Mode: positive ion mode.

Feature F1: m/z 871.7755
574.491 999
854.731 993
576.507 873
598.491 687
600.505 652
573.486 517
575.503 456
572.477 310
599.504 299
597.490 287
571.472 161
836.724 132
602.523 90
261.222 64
Tentative composition C56H103O6+. This ion alone may not settle the call. Elutes at 10.0 min.

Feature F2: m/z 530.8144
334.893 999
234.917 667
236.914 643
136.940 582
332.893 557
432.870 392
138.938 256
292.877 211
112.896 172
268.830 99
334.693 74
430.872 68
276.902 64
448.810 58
Reads as inorganic or metal-containing ion. Elutes at 0.4 min.

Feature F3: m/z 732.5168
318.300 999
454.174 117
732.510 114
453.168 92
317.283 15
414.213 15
Candidate ion formulas, none certain: C39H75NO9P+ (score 0.19, explains 66%). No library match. Elutes at 0.7 min.

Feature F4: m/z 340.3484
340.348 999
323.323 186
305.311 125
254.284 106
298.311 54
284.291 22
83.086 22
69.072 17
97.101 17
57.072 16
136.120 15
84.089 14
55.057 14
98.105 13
Precursor loses H2O + NH3 to 305.311. Small ions: 97.101 C7H13+, 83.086 C6H11+. No confident formula. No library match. Elutes at 4.5 min.

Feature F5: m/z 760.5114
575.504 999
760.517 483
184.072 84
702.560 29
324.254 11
Tentative composition C40H75NO10P+. Elutes at 5.3 min.
Assigned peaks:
- 184.072 = C5H15NO4P+
- 575.504 = C37H67O4+
- 760.517 = precursor

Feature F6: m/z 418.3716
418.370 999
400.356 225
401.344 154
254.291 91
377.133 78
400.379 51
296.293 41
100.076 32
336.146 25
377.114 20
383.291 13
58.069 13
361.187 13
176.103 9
Precursor loses NH3 to 401.344. Small ions: 100.076 C5H10NO+. No confident formula. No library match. Elutes at 4.9 min.

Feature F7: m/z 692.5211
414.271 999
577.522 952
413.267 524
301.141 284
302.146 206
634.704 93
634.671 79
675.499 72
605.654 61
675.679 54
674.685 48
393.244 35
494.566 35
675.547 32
Tentative composition C37H75NO8P+. Elutes at 9.7 min.
Assigned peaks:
- 413.267 = C19H42O7P+
- 675.499 = C37H72O8P+ (loss of NH3)

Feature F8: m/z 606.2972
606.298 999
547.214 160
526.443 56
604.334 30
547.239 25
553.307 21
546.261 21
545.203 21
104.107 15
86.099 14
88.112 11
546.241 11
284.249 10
Tentative composition C30H50KNO7P+. This ion alone may not settle the call. Elutes at 1.3 min.

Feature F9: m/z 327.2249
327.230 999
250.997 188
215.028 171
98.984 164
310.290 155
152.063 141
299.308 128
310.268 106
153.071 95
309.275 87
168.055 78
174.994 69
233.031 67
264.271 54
No confident formula. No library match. Elutes at 1.8 min.

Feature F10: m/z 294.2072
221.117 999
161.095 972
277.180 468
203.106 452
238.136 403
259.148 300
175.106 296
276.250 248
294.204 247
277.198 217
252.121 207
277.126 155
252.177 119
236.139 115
Precursor loses NH3 to 277.180. Candidate ion formulas, none certain: C17H28NO3+ (score 0.61, explains 31%). Under C17H28NO3+: fragment formulas: 277.180 C17H25O3+, 221.117 C13H17O3+, 161.095 C11H13O+. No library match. Elutes at 2.5 min.

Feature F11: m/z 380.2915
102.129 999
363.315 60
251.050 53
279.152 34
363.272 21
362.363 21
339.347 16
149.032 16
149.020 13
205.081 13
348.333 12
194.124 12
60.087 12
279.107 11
Small ions: 102.129 C6H16N+. Candidate ion formulas, none certain: C19H43NO4P+ (score 0.16, explains 34%). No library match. Elutes at 4.9 min.

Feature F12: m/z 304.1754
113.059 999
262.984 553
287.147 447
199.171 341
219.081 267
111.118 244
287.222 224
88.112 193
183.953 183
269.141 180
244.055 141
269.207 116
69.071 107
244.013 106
Tentative composition C14H26NO6+. Elutes at 12.5 min.

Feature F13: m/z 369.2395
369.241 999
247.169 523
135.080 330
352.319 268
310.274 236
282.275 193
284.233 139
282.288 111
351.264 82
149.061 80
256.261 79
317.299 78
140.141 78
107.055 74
[M+H]+ of C20H28N6O; best candidate, uncertain: Aftin-4, CCC(CO)Nc1nc(N(C)Cc2ccccc2)c2ncn(C(C)C)c2n1. Elutes at 2.2 min.

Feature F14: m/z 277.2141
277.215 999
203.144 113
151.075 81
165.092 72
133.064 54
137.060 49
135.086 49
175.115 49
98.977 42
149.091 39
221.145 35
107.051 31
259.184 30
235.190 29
Tentative composition C16H30NaO2+. This ion alone may not settle the call. Elutes at 2.2 min.

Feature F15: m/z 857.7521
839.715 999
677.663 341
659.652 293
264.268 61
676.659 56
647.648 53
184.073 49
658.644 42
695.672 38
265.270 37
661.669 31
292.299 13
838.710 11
Tentative composition C50H101N2O8+. This ion alone may not settle the call. Elutes at 8.7 min.
Assigned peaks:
- 264.268 = C18H34N+
- 676.659 = C44H86NO3+
- 677.663 = C48H85O+

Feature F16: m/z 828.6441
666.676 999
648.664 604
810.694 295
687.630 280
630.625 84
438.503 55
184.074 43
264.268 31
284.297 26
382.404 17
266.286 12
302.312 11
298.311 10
Likely the lipid PE 42:2 (C47H90NO8P, [M+H]+). This scan alone may not settle the call. Elutes at 8.7 min.
Assigned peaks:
- 184.074 = C5H15NO4P+
- 438.503 = C30H64N+
- 648.664 = C43H86NO2+
- 666.676 = C43H88NO3+
- 687.630 = C45H83O4+

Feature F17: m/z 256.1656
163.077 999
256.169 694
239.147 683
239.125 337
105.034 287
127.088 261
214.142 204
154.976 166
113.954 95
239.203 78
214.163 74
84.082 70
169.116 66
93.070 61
Small ions: 93.070 C7H9+. No confident formula. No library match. Elutes at 1.3 min.

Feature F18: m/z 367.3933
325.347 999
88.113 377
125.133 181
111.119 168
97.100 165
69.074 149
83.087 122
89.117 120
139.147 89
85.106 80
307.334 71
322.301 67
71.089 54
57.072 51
Precursor loses C3H6 to 325.347. Small ions: 125.133 C9H17+, 97.100 C7H13+. No confident formula. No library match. Elutes at 7.0 min.

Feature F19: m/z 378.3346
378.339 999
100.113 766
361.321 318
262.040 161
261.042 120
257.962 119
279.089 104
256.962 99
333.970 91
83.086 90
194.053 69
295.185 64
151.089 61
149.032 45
Small ions: 100.113 C6H14N+, 83.086 C6H11+. No confident formula. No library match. Elutes at 3.4 min.

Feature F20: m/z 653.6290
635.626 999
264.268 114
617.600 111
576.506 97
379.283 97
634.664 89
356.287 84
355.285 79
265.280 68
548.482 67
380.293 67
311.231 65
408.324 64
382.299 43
Tentative composition C41H82NO4+. The selected precursor is its M+1 isotope peak. Elutes at 8.0 min.

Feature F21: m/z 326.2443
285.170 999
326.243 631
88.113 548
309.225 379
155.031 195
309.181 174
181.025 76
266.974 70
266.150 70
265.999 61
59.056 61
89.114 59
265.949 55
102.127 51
Small ions: 102.127 C6H16N+, 88.113 C5H14N+. No confident formula. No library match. Elutes at 11.9 min.

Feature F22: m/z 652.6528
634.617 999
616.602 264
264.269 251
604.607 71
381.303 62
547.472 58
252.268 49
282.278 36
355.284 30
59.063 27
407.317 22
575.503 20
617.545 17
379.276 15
Tentatively the lipid Cer 42:1;O2 (C42H83NO3, [M+H]+). The selected precursor is its M+2 isotope peak. Elutes at 8.0 min.

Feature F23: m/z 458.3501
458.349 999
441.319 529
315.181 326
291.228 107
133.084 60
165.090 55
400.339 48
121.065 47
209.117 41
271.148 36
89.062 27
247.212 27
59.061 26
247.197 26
Small ions: 121.065 C8H9O+. Candidate ion formulas, none certain: C25H48NO6+ (score 0.08, explains 50%). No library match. Elutes at 1.4 min.

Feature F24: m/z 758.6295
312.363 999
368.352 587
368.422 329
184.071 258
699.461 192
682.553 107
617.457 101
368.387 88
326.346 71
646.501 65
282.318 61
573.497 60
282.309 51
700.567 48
Tentative composition C47H84NO6+. Elutes at 5.6 min.
Assigned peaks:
- 312.363 = C21H46N+
- 368.352 = C23H46NO2+
- 368.387 = C24H50NO+
- 646.501 = C39H68NO6+
- 682.553 = C44H74O5+•

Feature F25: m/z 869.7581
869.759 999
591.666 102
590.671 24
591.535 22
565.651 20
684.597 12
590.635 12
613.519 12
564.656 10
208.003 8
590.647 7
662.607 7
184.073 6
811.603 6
Composition C54H102NaO6+; not identified further. This ion alone may not settle the call. Elutes at 10.7 min.

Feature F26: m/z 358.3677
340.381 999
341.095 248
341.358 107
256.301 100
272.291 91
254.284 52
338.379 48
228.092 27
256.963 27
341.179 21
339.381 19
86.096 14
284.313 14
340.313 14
Tentative composition C22H48NO2+. This spectrum alone may not be enough to confirm it. Elutes at 5.1 min.

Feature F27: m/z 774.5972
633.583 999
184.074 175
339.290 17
Tentative composition C43H85NO8P+. Elutes at 8.0 min.
Assigned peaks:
- 184.074 = C5H15NO4P+
- 633.583 = C41H77O4+

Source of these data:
Organism or sample type: Mus musculus
Study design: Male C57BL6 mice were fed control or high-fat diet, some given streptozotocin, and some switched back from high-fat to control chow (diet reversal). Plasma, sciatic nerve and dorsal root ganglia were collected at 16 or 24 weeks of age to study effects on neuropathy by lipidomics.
Strain: C57BL/6
Treatment: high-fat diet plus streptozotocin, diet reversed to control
Material: dorsal root ganglia
Time: 24 weeks of age
Data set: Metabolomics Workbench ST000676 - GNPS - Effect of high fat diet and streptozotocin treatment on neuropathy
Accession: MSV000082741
